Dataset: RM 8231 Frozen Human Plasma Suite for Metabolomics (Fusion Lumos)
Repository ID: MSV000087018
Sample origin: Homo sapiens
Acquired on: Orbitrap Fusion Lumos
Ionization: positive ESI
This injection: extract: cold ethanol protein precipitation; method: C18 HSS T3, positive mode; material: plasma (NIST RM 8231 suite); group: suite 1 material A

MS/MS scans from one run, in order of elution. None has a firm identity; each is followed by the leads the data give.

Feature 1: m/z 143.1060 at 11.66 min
128.9850 12
128.0612 37
125.0224 24
115.0942 4
115.0535 8
110.9749 6
97.1003 13 C7H13+ loss of CH2O2
97.0276 17
92.9490 4
83.0849 4 C6H11+ loss of C2H4O2
83.0485 10 C5H7O+ loss of C3H8O
69.0693 5 C5H9+ loss of C3H6O2
69.0329 70 C4H5O+ loss of C4H10O
59.0487 16 C3H7O+ loss of C5H8O
56.9643 32
55.0538 100 C4H7+ loss of C4H8O2
55.0174 24 C3H3O+ loss of C5H12O
53.0382 6 C4H5+ loss of C4H10O2
Call: Ion C8H15O2+, likely [M+H]+ of C8H14O2; structure open.

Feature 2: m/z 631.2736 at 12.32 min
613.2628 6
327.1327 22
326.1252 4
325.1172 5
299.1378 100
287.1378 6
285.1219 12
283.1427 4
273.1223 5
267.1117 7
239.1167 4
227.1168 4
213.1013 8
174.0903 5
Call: Ion C34H39N4O8+, likely [M+H]+ of C34H38N4O8; structure open.

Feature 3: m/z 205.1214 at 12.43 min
205.1214 26 C13H17O2+ (precursor)
190.9996 11
190.0765 9
177.0899 9 C11H13O2+ loss of C2H4
177.0536 11
163.0744 77 C10H11O2+ loss of C3H6
159.1159 74 C12H15+ loss of CH2O2
159.0798 11 C11H11O+ loss of C2H6O
146.0592 9
145.1003 25 C11H13+ loss of C2H4O2
145.0640 10 C10H9O+ loss of C3H8O
140.9996 16
135.0796 14 C9H11O+ loss of C4H6O
131.0847 35 C10H11+ loss of C3H6O2
121.0637 13 C8H9O+ loss of C5H8O
119.0847 34 C9H11+ loss of C4H6O2
117.0690 93 C9H9+ loss of C4H8O2
115.0535 11 C9H7+ loss of C4H10O2
107.0847 13 C8H11+ loss of C5H6O2
107.0483 100 C7H7O+ loss of C6H10O
105.0690 27 C8H9+ loss of C5H8O2
105.0439 12
103.0535 9 C8H7+ loss of C5H10O2
95.0484 42 C6H7O+ loss of C7H10O
93.0691 17 C7H9+ loss of C6H8O2
91.0535 56 C7H7+ benzyl/tropylium
79.0536 19 C6H7+ loss of C7H10O2
55.0538 22 C4H7+ loss of C9H10O2
Call: [M+H-H2O]+ of C13H18O3, probably 2-Hydroxyibuprofen, CC(C(=O)O)c1ccc(CC(C)(C)O)cc1. Likely class: Phenylpropanoic acids.
Possible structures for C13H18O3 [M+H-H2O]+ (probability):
- 0.89 2-Hydroxyibuprofen, CC(C(=O)O)c1ccc(CC(C)(C)O)cc1
- 0.11 something else

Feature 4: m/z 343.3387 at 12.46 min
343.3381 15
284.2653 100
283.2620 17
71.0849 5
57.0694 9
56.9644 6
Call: Ion formula probably C21H44NO2+. What was isolated is the M+1 isotope of that ion.

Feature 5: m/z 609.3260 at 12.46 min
484.2415 6 C26H34N3O6+ loss of C7H11NO
317.1492 6
303.1697 39 C20H21N3+•
287.1382 5
182.0802 5 C9H12NO3+
180.1010 100 C10H14NO2+
166.0856 10 C9H12NO2+
164.0698 5 C9H10NO2+
124.0748 11 C7H10NO+
Call: Ion C33H45N4O7+, likely [M+H]+ of C33H44N4O7; structure open. Likely class: Tetrapyrroles and derivatives.
Possible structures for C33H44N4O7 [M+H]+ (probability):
- 0.30 CCC1=C(C)C(Cc2[nH]c(Cc3[nH]c(CC4NC(=O)C(C)=C4CCO)c(C)c3CCC(=O)O)c(CCC(=O)O)c2C)NC1=O
- 0.04 CC=C1C(=O)NC(Cc2[nH]c(Cc3[nH]c(=CC4NC(=O)C(C)C4CC)c(=CO)c3CCC(=O)O)c(CCC(=O)O)c2C)C1C
- 0.04 CCC1C(=O)NC(Cc2[nH]c(Cc3[nH]c(C=C4NC(=O)C(C)C4CC)c(C)c3CCC(=O)O)c(CCC(=O)O)c2C)C1=CO
- 0.62 something else

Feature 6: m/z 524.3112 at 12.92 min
524.3118 30 C28H47NO6P+ (precursor)
465.2359 5 C25H38O6P+ loss of C3H9N
341.1776 5
314.0289 8
282.0050 5
254.9557 4
223.9990 6
184.0722 57 C5H15NO4P+
181.0250 10 C5H10O5P+
163.0140 11 C5H8O4P+
124.9990 17 C2H6O4P+
104.1061 100 C5H14NO+
95.0849 5 C7H11+
91.0536 5 C7H7+
86.0957 82 C5H12N+
81.0693 5 C6H9+
71.0723 6
60.0803 8 C3H10N+
57.0695 5 C4H9+
Call: Ion formula probably C28H47NO6P+. Likely class: Glycerophospholipids.

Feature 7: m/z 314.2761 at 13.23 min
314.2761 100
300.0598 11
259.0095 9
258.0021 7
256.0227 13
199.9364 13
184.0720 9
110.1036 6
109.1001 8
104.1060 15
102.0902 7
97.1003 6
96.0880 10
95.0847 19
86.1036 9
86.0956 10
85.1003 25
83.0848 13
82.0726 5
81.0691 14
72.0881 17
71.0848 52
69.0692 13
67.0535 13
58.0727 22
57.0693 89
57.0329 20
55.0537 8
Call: Fragments with one fitting formula: 109.1001 C8H13+, 104.1060 C5H14NO+, 102.0902 C5H12NO+, 97.1003 C7H13+, 95.0847 C7H11+, 86.0956 C5H12N+, 85.1003 C6H13+, 83.0848 C6H11+, 81.0691 C6H9+, 71.0848 C5H11+, 69.0692 C5H9+, 67.0535 C5H7+, 57.0693 C4H9+, 57.0329 C3H5O+, 55.0537 C4H7+. Commonly read as 104.1060 (choline), though other structures fit. No formula scored well. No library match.

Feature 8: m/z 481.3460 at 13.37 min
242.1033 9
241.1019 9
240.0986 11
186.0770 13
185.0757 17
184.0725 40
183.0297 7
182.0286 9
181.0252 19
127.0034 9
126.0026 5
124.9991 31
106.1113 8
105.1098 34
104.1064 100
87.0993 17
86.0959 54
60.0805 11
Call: The ion is C24H51NO6P+. Likely class: Glycerophospholipids. What was isolated is the M+1 isotope of that ion.

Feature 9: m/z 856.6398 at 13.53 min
184.0725 100 C5H15NO4P+
146.9809 11
124.9990 7 C2H6O4P+
86.0957 18 C5H12N+
Call: Tentatively the lipid PC 40:3;O (C48H90NO9P, [M+H]+).

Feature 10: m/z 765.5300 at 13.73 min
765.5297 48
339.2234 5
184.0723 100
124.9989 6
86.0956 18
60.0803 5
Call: Fragments with one fitting formula: 86.0956 C5H12N+, 60.0803 C3H10N+. No formula scored well. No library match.

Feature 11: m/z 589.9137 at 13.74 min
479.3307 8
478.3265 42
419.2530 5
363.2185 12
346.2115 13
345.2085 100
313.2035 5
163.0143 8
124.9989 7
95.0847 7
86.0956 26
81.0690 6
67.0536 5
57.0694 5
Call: Fragments with one fitting formula: 95.0847 C7H11+, 86.0956 C5H12N+, 81.0690 C6H9+, 67.0536 C5H7+, 57.0694 C4H9+. No formula scored well. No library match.

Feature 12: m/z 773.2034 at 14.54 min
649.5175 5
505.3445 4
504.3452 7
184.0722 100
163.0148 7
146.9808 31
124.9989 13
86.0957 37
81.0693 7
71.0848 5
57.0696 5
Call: Fragments with one fitting formula: 86.0957 C5H12N+, 81.0693 C6H9+, 57.0696 C4H9+. No formula scored well. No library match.

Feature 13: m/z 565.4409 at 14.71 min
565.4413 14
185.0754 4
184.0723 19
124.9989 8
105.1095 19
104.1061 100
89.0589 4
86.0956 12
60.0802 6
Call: Likely the lipid LPC O-22:1 (C30H62NO6P, [M+H]+). What was isolated is the M+1 isotope of that ion.

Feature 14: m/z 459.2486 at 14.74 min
361.2719 22 C23H37O3+ loss of H3PO4
287.2356 100 C20H31O+ loss of C3H9O6P
269.2249 63 C20H29+ loss of C3H11O7P
259.2403 15 C19H31+
245.2251 14 C18H29+
203.1782 38 C15H23+
199.1471 14 C15H19+
189.1627 36 C14H21+
185.1313 18 C14H17+
175.1467 26 C13H19+
173.1317 11 C13H17+
173.0199 27 C3H10O6P+
171.1152 14 C13H15+
161.1318 11 C12H17+
147.1156 16 C11H15+
145.0995 12 C11H13+
133.1002 28 C10H13+
131.0849 12 C10H11+
121.1002 17 C9H13+
119.0846 24 C9H11+
109.1003 11 C8H13+
107.0849 14 C8H11+
98.9833 62 H4O4P+
95.0845 18 C7H11+
91.0538 12 C7H7+
81.0692 18 C6H9+
67.0536 16 C5H7+
57.0695 10 C4H9+
Call: Likely the lipid LPA 20:4 (C23H39O7P, [M+H]+).

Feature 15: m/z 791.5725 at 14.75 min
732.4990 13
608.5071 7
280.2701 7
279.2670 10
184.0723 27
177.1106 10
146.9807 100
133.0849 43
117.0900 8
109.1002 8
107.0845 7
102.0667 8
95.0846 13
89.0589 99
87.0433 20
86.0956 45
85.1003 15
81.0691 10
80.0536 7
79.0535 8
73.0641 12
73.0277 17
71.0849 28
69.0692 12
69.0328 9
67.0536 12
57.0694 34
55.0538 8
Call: Ion formula probably C44H82NNaO7P+. Likely class: Glycerophospholipids. What was isolated is the M+1 isotope of that ion.

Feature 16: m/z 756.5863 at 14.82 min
185.0757 11
184.0724 100 C5H15NO4P+
146.9808 6
124.9989 7 C2H6O4P+
86.0956 12 C5H12N+
Call: Ion formula probably C43H83NO7P+.

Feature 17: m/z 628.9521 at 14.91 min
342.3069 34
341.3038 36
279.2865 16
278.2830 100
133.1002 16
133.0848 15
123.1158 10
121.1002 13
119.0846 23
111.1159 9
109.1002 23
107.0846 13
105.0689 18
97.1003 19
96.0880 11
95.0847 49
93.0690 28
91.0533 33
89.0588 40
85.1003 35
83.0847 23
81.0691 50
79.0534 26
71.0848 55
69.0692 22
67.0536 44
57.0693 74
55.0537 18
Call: Fragments with one fitting formula: 133.1002 C10H13+, 133.0848 C6H13O3+, 123.1158 C9H15+, 121.1002 C9H13+, 119.0846 C9H11+, 111.1159 C8H15+, 109.1002 C8H13+, 107.0846 C8H11+, 105.0689 C8H9+, 97.1003 C7H13+, 95.0847 C7H11+, 93.0690 C7H9+, 91.0533 C7H7+, 89.0588 C4H9O2+, 85.1003 C6H13+, 83.0847 C6H11+, 81.0691 C6H9+, 79.0534 C6H7+, 71.0848 C5H11+, 69.0692 C5H9+, 67.0536 C5H7+, 57.0693 C4H9+, 55.0537 C4H7+. Commonly read as 91.0533 (benzyl or tropylium), 89.0588 (polyethylene glycol unit), though other structures fit. No formula scored well. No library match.

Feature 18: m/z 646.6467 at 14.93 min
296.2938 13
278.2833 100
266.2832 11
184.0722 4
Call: The ion is C43H84NO2+.

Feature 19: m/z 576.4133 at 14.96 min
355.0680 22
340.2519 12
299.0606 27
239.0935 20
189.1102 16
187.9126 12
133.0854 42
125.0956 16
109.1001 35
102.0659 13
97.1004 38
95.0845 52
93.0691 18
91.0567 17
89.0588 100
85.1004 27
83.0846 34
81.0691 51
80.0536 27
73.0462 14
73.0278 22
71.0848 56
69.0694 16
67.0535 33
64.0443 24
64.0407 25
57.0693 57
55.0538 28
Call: Fragments with one fitting formula: 133.0854 C6H13O3+, 125.0956 C8H13O+, 109.1001 C8H13+, 102.0659 C3H8N3O+, 97.1004 C7H13+, 95.0845 C7H11+, 93.0691 C7H9+, 89.0588 C4H9O2+, 85.1004 C6H13+, 83.0846 C6H11+, 81.0691 C6H9+, 73.0278 C3H5O2+, 71.0848 C5H11+, 69.0694 C5H9+, 67.0535 C5H7+, 57.0693 C4H9+, 55.0538 C4H7+. Commonly read as 133.0854 (polyethylene glycol unit), 89.0588 (polyethylene glycol unit), though other structures fit. No formula scored well. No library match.
